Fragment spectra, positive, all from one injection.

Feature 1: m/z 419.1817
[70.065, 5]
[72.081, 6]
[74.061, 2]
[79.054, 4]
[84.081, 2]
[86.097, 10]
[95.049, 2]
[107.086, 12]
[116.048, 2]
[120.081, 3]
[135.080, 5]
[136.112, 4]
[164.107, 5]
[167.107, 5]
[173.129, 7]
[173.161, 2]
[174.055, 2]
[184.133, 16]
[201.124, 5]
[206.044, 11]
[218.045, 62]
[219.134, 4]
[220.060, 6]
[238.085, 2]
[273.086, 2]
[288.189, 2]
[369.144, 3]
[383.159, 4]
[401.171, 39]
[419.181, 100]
Best ion formula, uncertain: C21H27N2O7+. (p = 0.55). Eluted at 147 s.
Peaks:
70.065 C4H8N+
72.081 C4H10N+
79.054 C6H7+
86.097 C5H12N+
107.086 C8H11+
120.081 C8H10N+
135.080 C9H11O+
136.112 C9H14N+
164.107 C10H14NO+
167.107 C10H15O2+
184.133 C10H18NO2+
201.124 C9H17N2O3+
206.044 C10H8NO4+
218.045 C11H8NO4+
219.134 C9H19N2O4+
220.060 C11H10NO4+
238.085 C15H12NO2+
369.144 C20H21N2O5+
383.159 C21H23N2O5+
401.171 C21H25N2O6+
419.181 C21H27N2O7+ (precursor)

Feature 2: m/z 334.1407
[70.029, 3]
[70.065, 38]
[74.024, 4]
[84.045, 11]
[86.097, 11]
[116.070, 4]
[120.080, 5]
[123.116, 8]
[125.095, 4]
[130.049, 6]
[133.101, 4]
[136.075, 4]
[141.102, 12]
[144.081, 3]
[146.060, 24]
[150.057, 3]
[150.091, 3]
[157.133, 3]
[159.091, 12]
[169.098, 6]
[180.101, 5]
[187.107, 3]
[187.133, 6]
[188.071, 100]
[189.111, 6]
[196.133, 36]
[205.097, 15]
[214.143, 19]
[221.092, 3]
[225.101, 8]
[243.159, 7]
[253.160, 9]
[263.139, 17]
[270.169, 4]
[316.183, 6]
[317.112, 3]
Small ions: 159.091 C10H11N2+, 141.102 C7H13N2O+, 86.097 C5H12N+, 84.045 C4H6NO+, 70.065 C4H8N+. Possible markers: 70.065 (proline immonium). Candidate ion formulas, none certain: C16H20N3O5+, score 0.43. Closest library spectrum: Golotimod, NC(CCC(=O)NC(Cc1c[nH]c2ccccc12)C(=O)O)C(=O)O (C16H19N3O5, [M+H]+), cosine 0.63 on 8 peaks; too weak to name it. Eluted at 137 s.

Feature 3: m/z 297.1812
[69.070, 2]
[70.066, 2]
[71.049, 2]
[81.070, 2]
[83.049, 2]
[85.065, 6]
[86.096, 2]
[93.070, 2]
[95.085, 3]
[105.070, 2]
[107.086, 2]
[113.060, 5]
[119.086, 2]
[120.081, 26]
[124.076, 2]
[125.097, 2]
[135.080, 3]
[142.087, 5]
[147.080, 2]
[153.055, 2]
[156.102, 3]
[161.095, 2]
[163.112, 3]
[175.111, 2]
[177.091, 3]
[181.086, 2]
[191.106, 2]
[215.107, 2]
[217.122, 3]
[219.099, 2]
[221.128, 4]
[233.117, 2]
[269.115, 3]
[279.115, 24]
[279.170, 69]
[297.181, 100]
Best ion formula, uncertain: C15H25N2O4+. This spectrum alone may not be enough to confirm it. (p = 0.68). Eluted at 129 s.
Peaks:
85.065 C5H9O+
95.085 C7H11+
113.060 C6H9O2+
120.081 C8H10N+
142.087 C7H12NO2+
163.112 C11H15O+
177.091 C11H13O2+
221.128 C12H17N2O2+
279.170 C15H23N2O3+
297.181 C15H25N2O4+ (precursor)

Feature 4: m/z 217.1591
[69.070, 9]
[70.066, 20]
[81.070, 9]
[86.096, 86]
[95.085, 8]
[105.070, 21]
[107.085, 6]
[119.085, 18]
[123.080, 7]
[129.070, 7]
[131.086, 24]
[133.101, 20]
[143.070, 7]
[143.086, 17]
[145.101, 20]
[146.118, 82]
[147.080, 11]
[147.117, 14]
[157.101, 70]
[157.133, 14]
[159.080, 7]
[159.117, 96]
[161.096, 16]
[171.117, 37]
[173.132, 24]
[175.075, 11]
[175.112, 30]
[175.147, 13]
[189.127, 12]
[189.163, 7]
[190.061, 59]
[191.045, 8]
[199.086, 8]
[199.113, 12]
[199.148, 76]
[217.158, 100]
Precursor loses H2O to 199.148, C3H6 to 175.112, C2H6O to 171.117, C4H8 to 161.096. Small ions: 171.117 C13H15+, 157.101 C12H13+, 147.080 C10H11O+, 143.086 C11H11+, 131.086 C10H11+, 129.070 C10H9+, 123.080 C8H11O+, 119.085 C9H11+, 107.085 C8H11+, 105.070 C8H9+, 95.085 C7H11+, 81.070 C6H9+, 69.070 C5H9+. Eluted at 121 s.

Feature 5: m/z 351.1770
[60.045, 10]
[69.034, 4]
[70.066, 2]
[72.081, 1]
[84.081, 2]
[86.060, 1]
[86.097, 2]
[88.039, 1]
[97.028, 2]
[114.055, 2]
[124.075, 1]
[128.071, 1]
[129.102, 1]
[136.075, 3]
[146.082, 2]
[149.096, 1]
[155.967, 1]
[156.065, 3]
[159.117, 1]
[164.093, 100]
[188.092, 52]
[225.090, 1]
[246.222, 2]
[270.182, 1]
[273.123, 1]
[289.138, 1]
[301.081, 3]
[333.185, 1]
Small ions: 164.093 C7H10N5+, 60.045 C2H6NO+. Eluted at 140 s.

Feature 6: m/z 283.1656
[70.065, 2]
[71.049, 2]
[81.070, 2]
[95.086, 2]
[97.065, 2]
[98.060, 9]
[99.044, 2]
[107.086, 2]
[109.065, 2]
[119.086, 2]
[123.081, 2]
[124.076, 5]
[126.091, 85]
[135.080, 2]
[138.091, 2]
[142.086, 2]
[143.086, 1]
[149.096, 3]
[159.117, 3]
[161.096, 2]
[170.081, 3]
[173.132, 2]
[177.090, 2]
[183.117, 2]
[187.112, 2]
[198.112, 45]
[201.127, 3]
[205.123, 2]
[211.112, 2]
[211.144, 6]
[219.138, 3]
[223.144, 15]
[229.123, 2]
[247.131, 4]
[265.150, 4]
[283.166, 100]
Precursor loses C2H4O2 to 223.144. Small ions: 126.091 C7H12NO+, 124.076 C7H10NO+, 98.060 C5H8NO+. Candidate ion formulas, none certain: C14H23N2O4+, score 0.30. Eluted at 131 s.

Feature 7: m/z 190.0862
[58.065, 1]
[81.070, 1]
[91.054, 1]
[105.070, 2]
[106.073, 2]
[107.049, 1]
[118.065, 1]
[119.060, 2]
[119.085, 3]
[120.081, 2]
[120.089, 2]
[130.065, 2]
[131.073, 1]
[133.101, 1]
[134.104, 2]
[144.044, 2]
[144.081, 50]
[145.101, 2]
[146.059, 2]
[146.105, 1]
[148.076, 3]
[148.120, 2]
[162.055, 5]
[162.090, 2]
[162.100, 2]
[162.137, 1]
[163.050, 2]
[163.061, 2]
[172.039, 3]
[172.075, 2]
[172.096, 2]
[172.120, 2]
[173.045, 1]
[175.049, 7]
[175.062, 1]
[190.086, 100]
Ion C11H12NO2+, likely [M+H]+ of C11H11NO2; structure open. (p = 0.82). Eluted at 160 s.
Peaks:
119.085 C9H11+
144.081 C10H10N+
146.059 C9H8NO+
148.076 C9H10NO+
162.055 C9H8NO2+
190.086 C11H12NO2+ (precursor)

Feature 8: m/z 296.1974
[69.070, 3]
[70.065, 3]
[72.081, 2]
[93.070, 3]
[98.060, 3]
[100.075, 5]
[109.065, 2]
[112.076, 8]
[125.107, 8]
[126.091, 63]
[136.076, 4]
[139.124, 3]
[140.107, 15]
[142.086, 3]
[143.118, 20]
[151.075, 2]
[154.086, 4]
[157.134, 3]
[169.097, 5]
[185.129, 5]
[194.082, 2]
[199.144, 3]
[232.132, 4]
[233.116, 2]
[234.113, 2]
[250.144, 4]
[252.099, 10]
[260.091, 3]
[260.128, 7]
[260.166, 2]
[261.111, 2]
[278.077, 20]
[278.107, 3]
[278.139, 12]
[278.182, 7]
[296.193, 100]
Small ions: 169.097 C8H13N2O2+, 157.134 C8H17N2O+, 154.086 C8H12NO2+, 143.118 C7H15N2O+, 140.107 C8H14NO+, 136.076 C8H10NO+, 126.091 C7H12NO+, 125.107 C7H13N2+, 112.076 C6H10NO+, 100.075 C5H10NO+, 69.070 C5H9+. Eluted at 147 s.

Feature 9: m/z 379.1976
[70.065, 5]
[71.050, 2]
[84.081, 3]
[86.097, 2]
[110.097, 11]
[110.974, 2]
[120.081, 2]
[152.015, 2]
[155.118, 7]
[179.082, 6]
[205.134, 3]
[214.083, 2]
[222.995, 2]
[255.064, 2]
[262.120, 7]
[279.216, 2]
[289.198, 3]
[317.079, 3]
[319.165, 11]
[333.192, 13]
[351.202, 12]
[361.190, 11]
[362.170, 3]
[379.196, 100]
Best ion formula, uncertain: C18H27N4O5+. (p = 0.87). Eluted at 124 s.
Peaks:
70.065 C4H8N+
71.050 C4H7O+
84.081 C5H10N+
86.097 C5H12N+
110.097 C7H12N+
120.081 C8H10N+
155.118 C8H15N2O+
179.082 C9H11N2O2+
205.134 C12H17N2O+
214.083 C8H12N3O4+
262.120 C15H18O4+•
319.165 C17H23N2O4+
333.192 C17H25N4O3+
351.202 C17H27N4O4+
379.196 C18H27N4O5+ (precursor)

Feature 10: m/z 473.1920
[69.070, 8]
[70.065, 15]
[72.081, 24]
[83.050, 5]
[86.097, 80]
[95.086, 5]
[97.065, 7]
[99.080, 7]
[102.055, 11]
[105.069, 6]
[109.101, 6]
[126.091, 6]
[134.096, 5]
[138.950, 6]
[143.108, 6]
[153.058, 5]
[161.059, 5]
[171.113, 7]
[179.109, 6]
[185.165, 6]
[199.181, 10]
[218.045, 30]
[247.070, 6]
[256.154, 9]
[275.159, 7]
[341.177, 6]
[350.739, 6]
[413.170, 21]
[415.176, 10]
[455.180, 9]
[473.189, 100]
Precursor loses C2H4O2 to 413.170. Candidate ion formulas, none certain: C24H29N2O8+, score 0.88. The first would be C24H28N2O8 as [M+H]+. Under C24H29N2O8+: main product ions: 455.180 C24H27N2O7+, 415.176 C23H27O7+, 413.170 C22H25N2O6+, 275.159 C12H23N2O5+, 256.154 C13H22NO4+, 218.045 C11H8NO4+, 185.165 C10H21N2O+, 171.113 C8H15N2O2+, 161.059 C10H9O2+, 134.096 C9H12N+, 126.091 C7H12NO+, 109.101 C8H13+, 105.069 C8H9+, 102.055 C4H8NO2+, 99.080 C6H11O+, 97.065 C6H9O+, 95.086 C7H11+, 86.097 C5H12N+, 83.050 C5H7O+, 72.081 C4H10N+, 70.065 C4H8N+, 69.070 C5H9+. Eluted at 172 s.

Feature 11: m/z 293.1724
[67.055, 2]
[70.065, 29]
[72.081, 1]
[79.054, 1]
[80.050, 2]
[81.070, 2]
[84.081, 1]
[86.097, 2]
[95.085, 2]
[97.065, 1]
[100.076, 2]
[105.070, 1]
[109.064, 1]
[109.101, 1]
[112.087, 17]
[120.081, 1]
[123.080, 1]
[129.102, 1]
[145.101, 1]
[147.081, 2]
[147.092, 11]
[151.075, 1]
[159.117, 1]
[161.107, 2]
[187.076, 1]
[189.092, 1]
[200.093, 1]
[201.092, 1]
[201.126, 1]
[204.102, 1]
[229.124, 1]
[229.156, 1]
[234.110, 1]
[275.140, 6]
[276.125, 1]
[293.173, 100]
Small ions: 161.107 C10H13N2+, 147.092 C9H11N2+, 123.080 C8H11O+, 112.087 C5H10N3+, 109.101 C8H13+, 100.076 C5H10NO+, 95.085 C7H11+, 86.097 C5H12N+, 81.070 C6H9+, 80.050 C5H6N+, 70.065 C4H8N+, 67.055 C5H7+. Possible markers: 70.065 (proline immonium). Eluted at 129 s.

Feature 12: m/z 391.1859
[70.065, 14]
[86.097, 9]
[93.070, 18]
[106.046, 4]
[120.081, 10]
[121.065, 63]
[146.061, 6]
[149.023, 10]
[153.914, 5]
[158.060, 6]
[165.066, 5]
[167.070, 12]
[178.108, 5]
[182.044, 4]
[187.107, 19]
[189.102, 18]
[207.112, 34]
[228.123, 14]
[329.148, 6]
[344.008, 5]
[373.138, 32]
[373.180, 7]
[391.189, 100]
Small ions: 121.065 C8H9O+, 120.081 C8H10N+, 93.070 C7H9+, 86.097 C5H12N+, 70.065 C4H8N+. Possible markers: 120.081 (phenylalanine immonium), 70.065 (proline immonium). Eluted at 122 s.

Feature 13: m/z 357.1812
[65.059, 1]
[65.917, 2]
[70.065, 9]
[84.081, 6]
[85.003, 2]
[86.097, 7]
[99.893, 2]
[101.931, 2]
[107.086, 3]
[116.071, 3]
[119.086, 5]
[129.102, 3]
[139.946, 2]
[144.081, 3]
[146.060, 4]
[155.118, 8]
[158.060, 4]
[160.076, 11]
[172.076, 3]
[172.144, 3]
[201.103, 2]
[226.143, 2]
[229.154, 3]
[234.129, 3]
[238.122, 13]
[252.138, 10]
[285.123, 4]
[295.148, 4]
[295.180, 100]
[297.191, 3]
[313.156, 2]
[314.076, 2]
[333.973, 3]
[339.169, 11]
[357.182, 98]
Ion C20H25N2O4+, likely [M+H]+ of C20H24N2O4; structure open. (p = 0.79). Eluted at 130 s.
Peaks:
70.065 C4H8N+
84.081 C5H10N+
86.097 C5H12N+
119.086 C9H11+
146.060 C9H8NO+
155.118 C8H15N2O+
160.076 C10H10NO+
238.122 C16H16NO+
252.138 C17H18NO+
295.180 C19H23N2O+
357.182 C20H25N2O4+ (precursor)

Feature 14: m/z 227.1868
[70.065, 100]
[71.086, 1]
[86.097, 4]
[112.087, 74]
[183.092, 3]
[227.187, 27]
Best ion formula, uncertain: C11H23N4O+. (p = 0.82). Eluted at 147 s.
Peaks:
70.065 C4H8N+
86.097 C5H12N+
112.087 C5H10N3+
227.187 C11H23N4O+ (precursor)

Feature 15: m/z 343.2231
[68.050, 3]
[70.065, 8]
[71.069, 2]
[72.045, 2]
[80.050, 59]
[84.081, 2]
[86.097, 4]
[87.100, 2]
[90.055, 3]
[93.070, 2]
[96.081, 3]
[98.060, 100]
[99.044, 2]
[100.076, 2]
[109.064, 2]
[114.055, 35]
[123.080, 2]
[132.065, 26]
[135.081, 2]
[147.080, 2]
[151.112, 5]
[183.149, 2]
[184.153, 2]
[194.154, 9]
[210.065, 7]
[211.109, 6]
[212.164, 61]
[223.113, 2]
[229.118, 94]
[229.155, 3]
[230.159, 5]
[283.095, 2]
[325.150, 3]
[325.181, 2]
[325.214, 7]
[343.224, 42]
Best ion formula, uncertain: C17H31N2O5+. (p = 0.79). Eluted at 167 s.
Peaks:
70.065 C4H8N+
80.050 C5H6N+
86.097 C5H12N+
98.060 C5H8NO+
114.055 C5H8NO2+
132.065 C5H10NO3+
151.112 C10H15O+
194.154 C12H20NO+
211.109 C10H15N2O3+
212.164 C12H22NO2+
229.118 C10H17N2O4+
343.224 C17H31N2O5+ (precursor)

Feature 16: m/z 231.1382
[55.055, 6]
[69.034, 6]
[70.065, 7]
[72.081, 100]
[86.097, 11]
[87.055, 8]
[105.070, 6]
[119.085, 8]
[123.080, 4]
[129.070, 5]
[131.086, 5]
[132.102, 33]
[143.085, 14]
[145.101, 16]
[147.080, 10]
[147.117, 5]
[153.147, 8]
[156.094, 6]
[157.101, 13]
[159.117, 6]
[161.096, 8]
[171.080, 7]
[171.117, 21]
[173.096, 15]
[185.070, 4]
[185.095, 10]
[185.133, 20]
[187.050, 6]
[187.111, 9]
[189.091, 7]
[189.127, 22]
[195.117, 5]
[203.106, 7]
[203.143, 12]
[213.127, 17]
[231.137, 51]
Precursor loses H2O to 213.127, C2H2O to 189.127, CH2O2 to 185.133, C2H4O2 to 171.117. Small ions: 171.117 C13H15+, 157.101 C12H13+, 143.085 C11H11+, 131.086 C10H11+, 119.085 C9H11+, 105.070 C8H9+, 86.097 C5H12N+, 72.081 C4H10N+, 70.065 C4H8N+, 69.034 C4H5O+, 55.055 C4H7+. Eluted at 119 s.

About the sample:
Source given for the study: environmental samples
Instrument: Q Exactive
Sample: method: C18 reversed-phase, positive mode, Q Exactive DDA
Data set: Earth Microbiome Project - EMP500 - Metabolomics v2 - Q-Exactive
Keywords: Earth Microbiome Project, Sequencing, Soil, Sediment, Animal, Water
